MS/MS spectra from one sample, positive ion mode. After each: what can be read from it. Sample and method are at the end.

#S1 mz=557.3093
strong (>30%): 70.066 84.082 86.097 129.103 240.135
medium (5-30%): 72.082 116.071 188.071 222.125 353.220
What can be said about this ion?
Likely formula C28H40N6O6 ([M+H]+, ion C28H41N6O6+). Estimated probability 0.79. tR 4.9 min.
Annotated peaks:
  353.220 C17H29N4O4+
  240.135 C11H18N3O3+
  222.125 C11H16N3O2+
  188.071 C11H10NO2+
  129.103 C6H13N2O+
  116.071 C5H10NO2+
  86.097 C5H12N+
  84.082 C5H10N+
  72.082 C4H10N+
  70.066 C4H8N+
Ranked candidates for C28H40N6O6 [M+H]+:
  CCC(C)C(NC(=O)C(CCCCN)NC(=O)C1CCC(=O)N1)C(=O)NC(Cc1c[nH]c2ccccc12)C(=O)O (in silico), p=0.14
  something else, p=0.86

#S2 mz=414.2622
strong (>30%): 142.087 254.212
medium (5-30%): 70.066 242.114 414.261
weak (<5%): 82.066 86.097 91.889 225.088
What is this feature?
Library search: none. Ranked ion formulas (unconfirmed): C20H36N3O6+, score 0.11. Small ions: 70.066 C4H8N+. tR 6.6 min.

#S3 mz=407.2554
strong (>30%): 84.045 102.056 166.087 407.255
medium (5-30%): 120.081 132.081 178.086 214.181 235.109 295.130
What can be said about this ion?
Likely formula C22H34N2O5 ([M+H]+, ion C22H35N2O5+). Estimated probability 0.80. tR 8.1 min.
Annotated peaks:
  407.255 C22H35N2O5+ (precursor)
  295.130 C14H19N2O5+
  235.109 C12H15N2O3+
  214.181 C12H24NO2+
  178.086 C10H12NO2+
  166.087 C9H12NO2+
  132.081 C9H10N+
  120.081 C8H10N+
  102.056 C4H8NO2+
  84.045 C4H6NO+

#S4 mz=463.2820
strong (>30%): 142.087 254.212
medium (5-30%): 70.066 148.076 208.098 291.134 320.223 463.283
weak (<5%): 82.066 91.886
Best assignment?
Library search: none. Ranked ion formulas (unconfirmed): C25H39N2O6+, score 0.26. Small ions: 70.066 C4H8N+. tR 7.6 min.

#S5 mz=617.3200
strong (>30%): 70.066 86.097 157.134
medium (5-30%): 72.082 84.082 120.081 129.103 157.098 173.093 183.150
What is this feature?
Ion formula probably C26H45N6O11+. This spectrum alone may not be enough to confirm it. Estimated probability 0.70. tR 4.9 min.
Annotated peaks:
  183.150 C10H19N2O+
  173.093 C7H13N2O3+
  157.134 C8H17N2O+
  157.098 C7H13N2O2+
  129.103 C6H13N2O+
  120.081 C8H10N+
  86.097 C5H12N+
  84.082 C5H10N+
  72.082 C4H10N+
  70.066 C4H8N+

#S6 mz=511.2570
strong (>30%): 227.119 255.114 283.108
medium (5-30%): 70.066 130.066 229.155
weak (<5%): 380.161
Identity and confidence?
Likely formula C27H34N4O6 ([M+H]+, ion C27H35N4O6+). This scan alone may not settle the call. Estimated probability 0.90. tR 7.6 min.
Annotated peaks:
  283.108 C16H15N2O3+
  255.114 C15H15N2O2+
  229.155 C11H21N2O3+
  227.119 C14H15N2O+
  130.066 C9H8N+
  70.066 C4H8N+

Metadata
Sample origin: Akkermansia muciniphila
Acquired on: Q Exactive
Sample: treatment: no chemical mixture (control); time: 24 h; method: C18 reverse phase, positive ESI, Q Exactive; strain: ATCC BAA-835; extract: methanol-water 4:1
Dataset: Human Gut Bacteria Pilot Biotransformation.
